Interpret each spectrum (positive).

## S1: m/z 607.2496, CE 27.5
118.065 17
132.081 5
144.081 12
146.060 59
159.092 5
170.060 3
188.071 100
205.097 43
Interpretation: Low-mass fragments fit 146.060 C9H8NO+, 144.081 C10H10N+, 118.065 C8H8N+. Ranked ion formulas (unconfirmed): C29H39N2O12+, score 0.35. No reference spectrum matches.

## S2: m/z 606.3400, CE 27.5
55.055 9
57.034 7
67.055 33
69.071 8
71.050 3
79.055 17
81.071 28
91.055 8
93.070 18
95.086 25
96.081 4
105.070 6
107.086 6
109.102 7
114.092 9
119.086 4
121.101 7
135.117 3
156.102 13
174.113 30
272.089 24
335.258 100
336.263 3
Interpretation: Low-mass fragments fit 174.113 C8H16NO3+, 156.102 C8H14NO2+, 121.101 C9H13+, 114.092 C6H12NO+, 109.102 C8H13+, 107.086 C8H11+, 105.070 C8H9+, 95.086 C7H11+, 93.070 C7H9+, 91.055 C7H7+, 81.071 C6H9+, 79.055 C6H7+. No formula scored well. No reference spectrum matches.

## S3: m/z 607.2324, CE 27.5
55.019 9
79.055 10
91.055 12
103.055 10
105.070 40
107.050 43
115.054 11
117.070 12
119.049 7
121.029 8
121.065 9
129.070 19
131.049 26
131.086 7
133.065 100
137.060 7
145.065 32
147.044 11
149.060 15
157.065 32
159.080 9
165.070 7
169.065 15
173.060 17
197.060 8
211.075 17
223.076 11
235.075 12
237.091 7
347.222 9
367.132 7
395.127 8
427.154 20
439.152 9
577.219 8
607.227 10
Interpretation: Ranked ion formulas (unconfirmed): C37H35O8+, score 0.78. Top candidate: [M+H]+ of C37H34O8. Assuming C37H35O8+: main product ions: 427.154 C27H23O5+, 237.091 C16H13O2+, 235.075 C16H11O2+, 223.076 C15H11O2+, 211.075 C14H11O2+, 197.060 C13H9O2+, 173.060 C11H9O2+, 169.065 C12H9O+, 165.070 C13H9+, 159.080 C11H11O+, 157.065 C11H9O+, 149.060 C9H9O2+, 147.044 C9H7O2+, 145.065 C10H9O+, 137.060 C8H9O2+, 133.065 C9H9O+, 131.086 C10H11+, 131.049 C9H7O+, 129.070 C10H9+, 121.065 C8H9O+, 121.029 C7H5O2+, 119.049 C8H7O+, 117.070 C9H9+, 115.054 C9H7+, 107.050 C7H7O+, 105.070 C8H9+, 103.055 C8H7+, 91.055 C7H7+, 79.055 C6H7+, 55.019 C3H3O+. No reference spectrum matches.

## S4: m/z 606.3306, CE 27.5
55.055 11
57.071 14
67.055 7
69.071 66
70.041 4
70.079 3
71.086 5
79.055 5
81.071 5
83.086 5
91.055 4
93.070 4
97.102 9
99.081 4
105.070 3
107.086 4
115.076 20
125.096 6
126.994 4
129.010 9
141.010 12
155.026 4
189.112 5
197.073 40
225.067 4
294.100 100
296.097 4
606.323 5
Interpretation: Low-mass fragments fit 125.096 C8H13O+, 115.076 C6H11O2+, 97.102 C7H13+, 81.071 C6H9+, 79.055 C6H7+, 71.086 C5H11+. No formula scored well. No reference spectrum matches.

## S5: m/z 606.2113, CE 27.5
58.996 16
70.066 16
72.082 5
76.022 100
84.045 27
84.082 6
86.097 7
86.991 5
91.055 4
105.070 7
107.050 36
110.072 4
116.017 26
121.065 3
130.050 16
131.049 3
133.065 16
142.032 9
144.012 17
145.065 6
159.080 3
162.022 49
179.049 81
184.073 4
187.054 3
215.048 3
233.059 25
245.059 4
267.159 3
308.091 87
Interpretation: Best ion formula, uncertain: C28H36N3O10S+. Class: Carboxylic acids and derivatives. Confidence 0.61.
Assigned peaks: 58.996 = C2H3S+ | 70.066 = C4H8N+ | 72.082 = C4H10N+ | 76.022 = C2H6NS+ | 84.045 = C4H6NO+ | 84.082 = C5H10N+ | 86.097 = C5H12N+ | 86.991 = C3H3OS+ | 105.070 = C8H9+ | 107.050 = C7H7O+ | 110.072 = C5H8N3+ | 116.017 = C4H6NOS+ | 130.050 = C5H8NO3+ | 133.065 = C9H9O+ | 142.032 = C6H8NOS+ | 144.012 = C5H6NO2S+ | 145.065 = C10H9O+ | 162.022 = C5H8NO3S+ | 179.049 = C5H11N2O3S+ | 308.091 = C10H18N3O6S+

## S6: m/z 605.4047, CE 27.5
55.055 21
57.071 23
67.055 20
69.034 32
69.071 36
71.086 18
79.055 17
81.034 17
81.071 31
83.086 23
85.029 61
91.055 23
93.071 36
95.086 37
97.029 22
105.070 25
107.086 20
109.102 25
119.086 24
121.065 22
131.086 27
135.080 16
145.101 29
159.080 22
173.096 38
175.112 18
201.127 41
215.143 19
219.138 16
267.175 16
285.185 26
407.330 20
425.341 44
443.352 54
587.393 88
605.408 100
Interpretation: Ion formula C35H57O8+; adduct and structure open. Confidence 0.99.
Assigned peaks: 55.055 = C4H7+ | 57.071 = C4H9+ | 67.055 = C5H7+ | 69.034 = C4H5O+ | 69.071 = C5H9+ | 71.086 = C5H11+ | 79.055 = C6H7+ | 81.034 = C5H5O+ | 81.071 = C6H9+ | 83.086 = C6H11+ | 85.029 = C4H5O2+ | 91.055 = C7H7+ | 93.071 = C7H9+ | 95.086 = C7H11+ | 97.029 = C5H5O2+ | 105.070 = C8H9+ | 107.086 = C8H11+ | 109.102 = C8H13+ | 119.086 = C9H11+ | 121.065 = C8H9O+ | 131.086 = C10H11+ | 135.080 = C9H11O+ | 145.101 = C11H13+ | 159.080 = C11H11O+ | 173.096 = C12H13O+ | 175.112 = C12H15O+ | 201.127 = C14H17O+ | 215.143 = C15H19O+ | 219.138 = C14H19O2+ | 267.175 = C19H23O+ | 425.341 = C29H45O2+ | 605.408 = precursor

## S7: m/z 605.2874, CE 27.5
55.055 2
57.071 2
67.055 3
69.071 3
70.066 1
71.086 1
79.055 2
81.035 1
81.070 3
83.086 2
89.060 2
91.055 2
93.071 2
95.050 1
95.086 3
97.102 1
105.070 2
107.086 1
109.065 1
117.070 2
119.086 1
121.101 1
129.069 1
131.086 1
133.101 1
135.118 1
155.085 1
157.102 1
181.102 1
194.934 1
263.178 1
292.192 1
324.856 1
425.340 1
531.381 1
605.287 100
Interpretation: Low-mass fragments fit 157.102 C12H13+, 135.118 C10H15+, 133.101 C10H13+, 131.086 C10H11+, 121.101 C9H13+, 119.086 C9H11+, 117.070 C9H9+, 109.065 C7H9O+, 107.086 C8H11+, 105.070 C8H9+, 95.086 C7H11+, 93.071 C7H9+, 91.055 C7H7+, 89.060 C4H9O2+, 83.086 C6H11+, 81.070 C6H9+, 79.055 C6H7+, 71.086 C5H11+, 70.066 C4H8N+. No formula scored well. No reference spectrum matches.

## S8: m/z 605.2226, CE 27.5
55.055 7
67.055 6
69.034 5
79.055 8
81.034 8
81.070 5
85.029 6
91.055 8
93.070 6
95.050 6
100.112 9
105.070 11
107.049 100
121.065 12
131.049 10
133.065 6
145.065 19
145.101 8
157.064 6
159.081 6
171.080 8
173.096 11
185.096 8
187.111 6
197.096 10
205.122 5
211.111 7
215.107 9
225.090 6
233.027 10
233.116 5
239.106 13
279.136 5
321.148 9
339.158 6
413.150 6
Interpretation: Best ion formula, uncertain: C30H37O13+. Confidence 0.86.
Assigned peaks: 55.055 = C4H7+ | 67.055 = C5H7+ | 69.034 = C4H5O+ | 79.055 = C6H7+ | 81.034 = C5H5O+ | 81.070 = C6H9+ | 85.029 = C4H5O2+ | 91.055 = C7H7+ | 93.070 = C7H9+ | 95.050 = C6H7O+ | 105.070 = C8H9+ | 107.049 = C7H7O+ | 121.065 = C8H9O+ | 131.049 = C9H7O+ | 133.065 = C9H9O+ | 145.065 = C10H9O+ | 145.101 = C11H13+ | 157.064 = C11H9O+ | 159.081 = C11H11O+ | 171.080 = C12H11O+ | 173.096 = C12H13O+ | 185.096 = C13H13O+ | 187.111 = C13H15O+ | 197.096 = C14H13O+ | 205.122 = C13H17O2+ | 211.111 = C15H15O+ | 215.107 = C14H15O2+

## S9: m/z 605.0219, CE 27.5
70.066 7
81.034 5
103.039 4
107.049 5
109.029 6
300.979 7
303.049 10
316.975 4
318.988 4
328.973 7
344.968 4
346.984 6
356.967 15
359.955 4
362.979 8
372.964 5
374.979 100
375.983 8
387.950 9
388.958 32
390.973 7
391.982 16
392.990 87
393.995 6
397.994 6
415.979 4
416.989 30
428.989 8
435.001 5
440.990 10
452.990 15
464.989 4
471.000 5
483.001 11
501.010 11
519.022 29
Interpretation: Low-mass fragments fit 109.029 C6H5O2+, 70.066 C4H8N+. No formula scored well. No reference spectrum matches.

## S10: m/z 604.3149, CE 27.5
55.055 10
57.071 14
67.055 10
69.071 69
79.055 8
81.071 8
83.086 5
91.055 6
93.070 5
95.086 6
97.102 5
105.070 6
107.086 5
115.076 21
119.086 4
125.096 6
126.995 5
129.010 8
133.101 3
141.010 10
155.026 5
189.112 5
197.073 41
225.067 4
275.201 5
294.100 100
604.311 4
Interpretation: Low-mass fragments fit 125.096 C8H13O+, 115.076 C6H11O2+, 107.086 C8H11+, 105.070 C8H9+, 97.102 C7H13+, 95.086 C7H11+, 91.055 C7H7+, 81.071 C6H9+, 79.055 C6H7+. No formula scored well. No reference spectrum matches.

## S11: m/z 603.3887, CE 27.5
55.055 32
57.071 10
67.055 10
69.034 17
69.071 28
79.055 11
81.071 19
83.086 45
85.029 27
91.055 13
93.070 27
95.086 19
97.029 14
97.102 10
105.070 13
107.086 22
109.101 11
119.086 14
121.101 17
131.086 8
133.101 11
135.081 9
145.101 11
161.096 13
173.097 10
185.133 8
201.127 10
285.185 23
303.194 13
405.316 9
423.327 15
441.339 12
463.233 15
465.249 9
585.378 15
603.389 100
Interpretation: Likely formula C35H54O8 ([M+H]+, ion C35H55O8+). Class: Steroids and steroid derivatives. Confidence 0.71.
Assigned peaks: 55.055 = C4H7+ | 57.071 = C4H9+ | 67.055 = C5H7+ | 69.034 = C4H5O+ | 69.071 = C5H9+ | 79.055 = C6H7+ | 81.071 = C6H9+ | 83.086 = C6H11+ | 85.029 = C4H5O2+ | 91.055 = C7H7+ | 93.070 = C7H9+ | 95.086 = C7H11+ | 97.029 = C5H5O2+ | 97.102 = C7H13+ | 105.070 = C8H9+ | 107.086 = C8H11+ | 109.101 = C8H13+ | 119.086 = C9H11+ | 121.101 = C9H13+ | 131.086 = C10H11+ | 133.101 = C10H13+ | 135.081 = C9H11O+ | 145.101 = C11H13+ | 161.096 = C11H13O+ | 173.097 = C12H13O+ | 185.133 = C14H17+ | 285.185 = C19H25O2+ | 405.316 = C29H41O+ | 423.327 = C29H43O2+ | 463.233 = C25H35O8+ | 465.249 = C25H37O8+ | 603.389 = precursor
Ranked candidates for C35H54O8 [M+H]+: CCC(C=CC(C)C1CCC2C3C(=O)C=C4CC(OC5OC(CO)C(O)C(O)C5O)CCC4(C)C3C(=O)CC12C)C(C)C (in silico) 11% | none of these 89%

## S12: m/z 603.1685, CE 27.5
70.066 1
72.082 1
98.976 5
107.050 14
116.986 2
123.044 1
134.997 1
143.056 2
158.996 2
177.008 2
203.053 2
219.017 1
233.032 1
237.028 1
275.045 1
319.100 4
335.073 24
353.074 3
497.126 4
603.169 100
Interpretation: Likely formula C27H32O14 ([M+Na]+, ion C27H32NaO14+).

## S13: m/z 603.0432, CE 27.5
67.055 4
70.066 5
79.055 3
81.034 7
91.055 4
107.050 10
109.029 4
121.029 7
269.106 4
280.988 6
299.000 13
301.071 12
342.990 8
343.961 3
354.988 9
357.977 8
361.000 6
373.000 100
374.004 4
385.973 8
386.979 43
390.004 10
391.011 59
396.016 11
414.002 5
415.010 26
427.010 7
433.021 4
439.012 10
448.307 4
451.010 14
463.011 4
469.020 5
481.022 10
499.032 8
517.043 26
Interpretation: Low-mass fragments fit 107.050 C7H7O+, 81.034 C5H5O+, 70.066 C4H8N+. No formula scored well. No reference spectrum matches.

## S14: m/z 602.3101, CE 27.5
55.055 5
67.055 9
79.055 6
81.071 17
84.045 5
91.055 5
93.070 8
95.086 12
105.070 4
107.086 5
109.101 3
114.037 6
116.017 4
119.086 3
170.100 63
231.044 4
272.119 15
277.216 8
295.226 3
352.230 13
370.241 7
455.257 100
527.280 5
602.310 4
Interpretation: Low-mass fragments fit 95.086 C7H11+, 93.070 C7H9+, 81.071 C6H9+, 79.055 C6H7+. No formula scored well. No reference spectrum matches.

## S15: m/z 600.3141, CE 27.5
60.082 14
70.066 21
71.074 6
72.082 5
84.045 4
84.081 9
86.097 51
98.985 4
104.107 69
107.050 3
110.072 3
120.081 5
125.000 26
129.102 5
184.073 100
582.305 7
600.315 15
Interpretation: Ranked ion formulas (unconfirmed): C31H47NNaO9+, score 0.58. Top candidate: [M+Na]+ of C31H47NO9. Assuming C31H47NNaO9+: assigned ions: 582.305 C31H45NNaO8+, 184.073 C10H11NNaO+, 120.081 C8H10N+, 104.107 C5H14NO+, 86.097 C5H12N+, 84.081 C5H10N+, 72.082 C4H10N+, 70.066 C4H8N+, 60.082 C3H10N+. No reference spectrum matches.

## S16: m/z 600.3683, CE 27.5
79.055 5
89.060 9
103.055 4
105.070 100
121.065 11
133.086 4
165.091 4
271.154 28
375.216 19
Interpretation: Low-mass fragments fit 121.065 C8H9O+, 105.070 C8H9+, 89.060 C4H9O2+. No formula scored well. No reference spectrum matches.

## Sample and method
Study organism: Cucurbita moschata
Acquired on: Q Exactive
Dataset: Reference metabolome of Cucurbita moschata, several tissues, redundant spectra removed
